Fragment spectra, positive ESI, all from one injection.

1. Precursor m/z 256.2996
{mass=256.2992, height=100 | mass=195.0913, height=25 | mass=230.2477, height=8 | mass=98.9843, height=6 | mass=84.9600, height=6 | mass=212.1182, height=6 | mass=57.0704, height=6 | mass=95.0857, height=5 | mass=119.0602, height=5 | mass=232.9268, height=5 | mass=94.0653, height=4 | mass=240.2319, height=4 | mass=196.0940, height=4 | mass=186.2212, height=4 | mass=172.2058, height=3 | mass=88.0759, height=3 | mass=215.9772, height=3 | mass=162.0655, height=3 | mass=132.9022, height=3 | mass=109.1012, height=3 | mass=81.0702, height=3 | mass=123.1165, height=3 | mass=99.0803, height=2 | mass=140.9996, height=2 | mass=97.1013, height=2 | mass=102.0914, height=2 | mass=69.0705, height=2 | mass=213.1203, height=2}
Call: Tentative composition C17H38N+. This spectrum alone may not be enough to confirm it. Observed at 1386 s.

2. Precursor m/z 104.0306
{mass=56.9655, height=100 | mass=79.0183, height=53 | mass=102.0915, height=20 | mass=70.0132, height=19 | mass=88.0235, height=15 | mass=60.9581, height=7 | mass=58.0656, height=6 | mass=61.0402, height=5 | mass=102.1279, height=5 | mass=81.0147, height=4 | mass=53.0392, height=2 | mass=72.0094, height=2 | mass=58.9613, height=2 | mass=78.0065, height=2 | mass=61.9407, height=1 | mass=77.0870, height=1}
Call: No confident formula. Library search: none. Observed at 1375 s.

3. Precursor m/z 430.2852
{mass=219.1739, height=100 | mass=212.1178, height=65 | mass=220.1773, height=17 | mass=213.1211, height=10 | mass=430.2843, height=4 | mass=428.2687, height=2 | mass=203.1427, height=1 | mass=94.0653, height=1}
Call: Fragment formulas: 219.1739 C15H23O+, 212.1178 C13H14N3+. Tentative composition C28H36N3O+. Observed at 1389 s.
Ranked candidates for C28H35N3O [M+H]+: CC(C)(C)c1cc(CNC(=Nc2ccccc2)Nc2ccccc2)cc(C(C)(C)C)c1O (in silico), p=13% | not listed, p=87%

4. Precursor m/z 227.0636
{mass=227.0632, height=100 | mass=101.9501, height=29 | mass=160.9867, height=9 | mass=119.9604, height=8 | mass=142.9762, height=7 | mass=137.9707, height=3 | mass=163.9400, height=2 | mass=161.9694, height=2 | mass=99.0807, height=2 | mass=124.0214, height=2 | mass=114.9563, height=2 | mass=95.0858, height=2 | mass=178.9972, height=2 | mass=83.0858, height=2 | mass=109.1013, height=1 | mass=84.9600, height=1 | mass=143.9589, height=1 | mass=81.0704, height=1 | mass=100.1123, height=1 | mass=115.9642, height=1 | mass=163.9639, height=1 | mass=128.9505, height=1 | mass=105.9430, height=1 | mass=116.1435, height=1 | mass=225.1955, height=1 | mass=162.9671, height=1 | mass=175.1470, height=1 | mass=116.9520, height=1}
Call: No confident formula. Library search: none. Observed at 1390 s.

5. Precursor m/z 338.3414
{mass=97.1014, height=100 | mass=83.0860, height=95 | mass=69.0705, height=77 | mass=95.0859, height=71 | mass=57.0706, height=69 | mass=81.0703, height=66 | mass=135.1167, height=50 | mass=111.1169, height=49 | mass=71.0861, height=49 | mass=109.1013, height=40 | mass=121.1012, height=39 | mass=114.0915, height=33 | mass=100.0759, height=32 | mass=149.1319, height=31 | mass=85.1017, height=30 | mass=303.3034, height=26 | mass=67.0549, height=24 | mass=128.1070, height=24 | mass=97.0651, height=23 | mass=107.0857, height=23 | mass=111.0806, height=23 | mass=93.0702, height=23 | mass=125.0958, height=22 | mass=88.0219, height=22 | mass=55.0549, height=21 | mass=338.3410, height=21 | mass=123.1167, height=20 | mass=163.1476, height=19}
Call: C22H44NO+; most likely C22H43NO as [M+H]+. No structure assigned. Likely class: Fatty Acyls. Observed at 1378 s.

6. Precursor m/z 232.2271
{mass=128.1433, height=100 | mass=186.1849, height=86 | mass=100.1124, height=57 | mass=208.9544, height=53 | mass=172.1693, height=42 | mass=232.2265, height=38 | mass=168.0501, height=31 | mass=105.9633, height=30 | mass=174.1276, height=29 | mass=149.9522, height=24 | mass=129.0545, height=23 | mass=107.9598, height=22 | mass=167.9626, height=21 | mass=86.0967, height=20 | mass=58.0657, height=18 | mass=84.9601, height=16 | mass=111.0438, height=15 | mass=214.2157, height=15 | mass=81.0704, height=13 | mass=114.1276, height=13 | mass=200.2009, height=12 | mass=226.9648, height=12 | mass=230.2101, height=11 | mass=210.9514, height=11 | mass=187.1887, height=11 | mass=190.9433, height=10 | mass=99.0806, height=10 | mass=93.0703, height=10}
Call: Mass differences fit CH4O to 200.2009, C2H6O to 186.1849. Tentative composition C13H30NO2+. Observed at 1396 s.

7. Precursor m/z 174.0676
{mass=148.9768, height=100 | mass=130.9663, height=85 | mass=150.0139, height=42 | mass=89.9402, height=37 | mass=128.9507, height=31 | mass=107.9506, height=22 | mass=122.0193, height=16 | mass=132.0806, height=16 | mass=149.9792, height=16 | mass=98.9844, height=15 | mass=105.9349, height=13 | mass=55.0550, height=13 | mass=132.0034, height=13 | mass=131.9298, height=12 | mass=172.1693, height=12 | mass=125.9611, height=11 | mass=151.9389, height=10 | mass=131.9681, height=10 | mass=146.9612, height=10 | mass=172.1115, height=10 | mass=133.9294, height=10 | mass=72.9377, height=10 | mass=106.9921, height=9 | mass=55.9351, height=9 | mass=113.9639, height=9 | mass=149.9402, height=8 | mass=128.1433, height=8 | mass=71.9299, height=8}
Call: No confident formula. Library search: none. Observed at 1393 s.

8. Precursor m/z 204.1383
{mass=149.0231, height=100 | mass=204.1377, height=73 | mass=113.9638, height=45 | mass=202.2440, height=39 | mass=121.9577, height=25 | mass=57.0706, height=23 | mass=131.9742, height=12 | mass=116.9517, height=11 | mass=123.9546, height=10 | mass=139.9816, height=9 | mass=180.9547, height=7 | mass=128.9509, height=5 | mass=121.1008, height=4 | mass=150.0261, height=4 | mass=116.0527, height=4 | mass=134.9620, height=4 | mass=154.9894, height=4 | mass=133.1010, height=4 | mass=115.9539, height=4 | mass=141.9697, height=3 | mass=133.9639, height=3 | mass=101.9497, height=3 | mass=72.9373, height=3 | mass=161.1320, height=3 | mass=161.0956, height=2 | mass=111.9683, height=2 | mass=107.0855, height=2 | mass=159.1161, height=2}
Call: Tentative composition C13H18NO+. Some main peaks are unassigned, so the spectrum may be mixed. Observed at 1382 s.

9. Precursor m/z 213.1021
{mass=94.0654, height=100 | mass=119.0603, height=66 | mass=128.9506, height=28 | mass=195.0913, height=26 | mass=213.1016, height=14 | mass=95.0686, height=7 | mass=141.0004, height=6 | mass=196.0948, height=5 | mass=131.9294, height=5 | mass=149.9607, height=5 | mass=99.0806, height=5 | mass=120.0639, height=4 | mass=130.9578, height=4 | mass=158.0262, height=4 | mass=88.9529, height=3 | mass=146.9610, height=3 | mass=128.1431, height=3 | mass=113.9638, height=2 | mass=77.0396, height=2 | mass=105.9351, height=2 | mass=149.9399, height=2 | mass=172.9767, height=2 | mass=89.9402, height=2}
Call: Mass differences fit H2O to 195.0913. Assigned ions: 195.0913 C13H11N2+, 119.0603 C7H7N2+, 94.0654 C6H8N+. Likely 1,3-Diphenylurea, O=C(Nc1ccccc1)Nc1ccccc1 (C13H12N2O, [M+H]+). Likely class: Benzene and substituted derivatives. Observed at 1374 s.
Ranked candidates for C13H12N2O [M+H]+: 1,3-Diphenylurea, O=C(Nc1ccccc1)Nc1ccccc1, p=73% | not listed, p=27%

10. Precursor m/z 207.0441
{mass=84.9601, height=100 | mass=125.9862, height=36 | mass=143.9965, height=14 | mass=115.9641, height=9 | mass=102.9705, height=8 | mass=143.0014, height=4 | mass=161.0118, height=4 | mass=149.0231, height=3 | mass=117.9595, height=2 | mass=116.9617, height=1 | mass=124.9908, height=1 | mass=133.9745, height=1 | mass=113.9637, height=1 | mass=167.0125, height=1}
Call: Likely inorganic or metal-containing ion. Observed at 1394 s.

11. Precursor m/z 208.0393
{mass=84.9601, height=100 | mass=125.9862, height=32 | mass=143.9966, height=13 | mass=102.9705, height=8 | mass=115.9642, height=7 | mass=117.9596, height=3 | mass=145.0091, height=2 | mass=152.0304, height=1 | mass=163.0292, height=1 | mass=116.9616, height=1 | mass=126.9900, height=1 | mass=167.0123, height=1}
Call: Probably not a sample metabolite as such: calcium adduct ion, CaC7H10N3O2+. Observed at 1389 s.

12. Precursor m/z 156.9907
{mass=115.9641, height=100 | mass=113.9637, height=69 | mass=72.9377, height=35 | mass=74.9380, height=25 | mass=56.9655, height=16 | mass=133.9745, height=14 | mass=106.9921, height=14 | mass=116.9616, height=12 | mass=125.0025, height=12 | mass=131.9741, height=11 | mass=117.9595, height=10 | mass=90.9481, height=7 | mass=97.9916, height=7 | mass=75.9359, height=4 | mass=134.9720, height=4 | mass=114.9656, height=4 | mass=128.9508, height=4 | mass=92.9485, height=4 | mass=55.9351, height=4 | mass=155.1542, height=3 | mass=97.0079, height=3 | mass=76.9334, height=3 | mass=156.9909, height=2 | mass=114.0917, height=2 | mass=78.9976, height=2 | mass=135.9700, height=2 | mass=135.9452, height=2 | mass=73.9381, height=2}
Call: Likely inorganic or metal-containing ion. Observed at 1389 s.

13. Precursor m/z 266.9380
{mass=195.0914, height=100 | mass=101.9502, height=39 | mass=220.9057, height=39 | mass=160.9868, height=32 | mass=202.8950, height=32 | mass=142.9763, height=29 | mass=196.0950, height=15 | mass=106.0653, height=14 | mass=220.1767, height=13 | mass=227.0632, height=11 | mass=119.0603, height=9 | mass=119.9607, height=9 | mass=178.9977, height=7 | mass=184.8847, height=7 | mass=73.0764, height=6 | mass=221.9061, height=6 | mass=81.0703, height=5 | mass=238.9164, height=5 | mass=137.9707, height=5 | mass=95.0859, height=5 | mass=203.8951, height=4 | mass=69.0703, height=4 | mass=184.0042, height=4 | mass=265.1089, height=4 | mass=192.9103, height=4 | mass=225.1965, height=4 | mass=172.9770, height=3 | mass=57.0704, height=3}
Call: No confident formula. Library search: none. Observed at 1371 s.

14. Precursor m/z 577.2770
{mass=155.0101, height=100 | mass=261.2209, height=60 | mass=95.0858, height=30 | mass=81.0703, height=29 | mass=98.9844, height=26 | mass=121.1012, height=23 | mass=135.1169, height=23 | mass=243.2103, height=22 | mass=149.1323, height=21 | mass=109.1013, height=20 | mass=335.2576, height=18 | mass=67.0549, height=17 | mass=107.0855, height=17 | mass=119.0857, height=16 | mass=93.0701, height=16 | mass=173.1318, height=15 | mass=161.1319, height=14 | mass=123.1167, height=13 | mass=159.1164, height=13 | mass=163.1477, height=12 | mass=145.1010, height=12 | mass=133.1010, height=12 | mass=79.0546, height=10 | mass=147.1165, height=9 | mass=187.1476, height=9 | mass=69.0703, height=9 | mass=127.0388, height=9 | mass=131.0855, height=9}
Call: Tentative composition C27H46O11P+. Observed at 1384 s.

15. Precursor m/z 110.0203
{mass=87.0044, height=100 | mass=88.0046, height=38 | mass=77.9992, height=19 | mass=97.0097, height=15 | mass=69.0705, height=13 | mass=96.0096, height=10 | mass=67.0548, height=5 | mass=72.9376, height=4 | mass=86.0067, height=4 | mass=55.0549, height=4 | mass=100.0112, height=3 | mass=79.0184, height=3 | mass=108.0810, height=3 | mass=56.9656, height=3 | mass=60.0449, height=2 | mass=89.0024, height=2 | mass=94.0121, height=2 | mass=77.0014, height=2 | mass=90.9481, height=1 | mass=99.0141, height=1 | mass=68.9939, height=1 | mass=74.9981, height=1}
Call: Probably not a sample metabolite as such: magnesium adduct ion, MgC2H4N3O+. A better scan would help confirm this. Observed at 1374 s.

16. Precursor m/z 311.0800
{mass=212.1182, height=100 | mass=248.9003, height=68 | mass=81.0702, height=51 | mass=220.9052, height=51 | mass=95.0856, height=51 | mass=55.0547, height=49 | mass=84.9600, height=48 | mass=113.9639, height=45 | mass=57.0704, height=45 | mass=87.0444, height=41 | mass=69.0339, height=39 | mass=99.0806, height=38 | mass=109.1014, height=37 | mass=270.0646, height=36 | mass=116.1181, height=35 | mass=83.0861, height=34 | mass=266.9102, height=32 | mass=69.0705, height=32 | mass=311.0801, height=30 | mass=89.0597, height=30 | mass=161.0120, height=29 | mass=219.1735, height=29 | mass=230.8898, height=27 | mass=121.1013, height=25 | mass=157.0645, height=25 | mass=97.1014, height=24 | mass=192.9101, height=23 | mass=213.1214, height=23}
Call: Low-mass fragments fit 95.0856 C7H11+, 87.0444 C4H7O2+, 81.0702 C6H9+, 57.0704 C4H9+, 55.0547 C4H7+. No confident formula. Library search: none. Observed at 1394 s.

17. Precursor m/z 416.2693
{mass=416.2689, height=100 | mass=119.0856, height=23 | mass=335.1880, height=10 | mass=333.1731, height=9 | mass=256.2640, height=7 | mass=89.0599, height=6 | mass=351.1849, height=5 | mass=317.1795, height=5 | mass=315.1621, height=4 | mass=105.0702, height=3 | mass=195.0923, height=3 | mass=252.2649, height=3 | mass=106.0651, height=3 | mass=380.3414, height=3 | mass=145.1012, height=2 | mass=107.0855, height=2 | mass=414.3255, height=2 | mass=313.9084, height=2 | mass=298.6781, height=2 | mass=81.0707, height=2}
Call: Peaks explained: 119.0856 C9H11+, 105.0702 C8H9+. C27H34N3O+; most likely C27H33N3O as [M+H]+. No structure assigned. Observed at 1376 s.

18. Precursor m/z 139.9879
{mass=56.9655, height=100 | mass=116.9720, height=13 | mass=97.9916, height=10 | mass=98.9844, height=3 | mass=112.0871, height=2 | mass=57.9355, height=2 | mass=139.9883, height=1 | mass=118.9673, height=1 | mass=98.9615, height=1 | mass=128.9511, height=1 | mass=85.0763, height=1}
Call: Likely inorganic or metal-containing ion. Observed at 1375 s.

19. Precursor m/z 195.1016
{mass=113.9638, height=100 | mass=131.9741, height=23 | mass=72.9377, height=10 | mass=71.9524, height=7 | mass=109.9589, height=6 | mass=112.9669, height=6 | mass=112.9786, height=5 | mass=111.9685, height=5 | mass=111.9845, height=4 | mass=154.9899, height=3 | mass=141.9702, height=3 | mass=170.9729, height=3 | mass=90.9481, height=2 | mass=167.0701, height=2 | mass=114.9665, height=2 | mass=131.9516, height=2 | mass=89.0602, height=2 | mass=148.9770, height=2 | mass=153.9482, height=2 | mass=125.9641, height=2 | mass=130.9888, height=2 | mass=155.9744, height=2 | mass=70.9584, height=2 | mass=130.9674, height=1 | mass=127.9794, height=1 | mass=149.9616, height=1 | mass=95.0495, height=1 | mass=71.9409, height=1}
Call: Tentative composition C11H15O3+. Some main peaks are unassigned, so the spectrum may be mixed. Observed at 1379 s.

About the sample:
Organism: Nelumbo nucifera
Mass spectrometer: Q Exactive
Study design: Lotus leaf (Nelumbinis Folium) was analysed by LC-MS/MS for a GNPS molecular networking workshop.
Method: Q Exactive
Material: leaf
Study: Workshop molecular network
Repository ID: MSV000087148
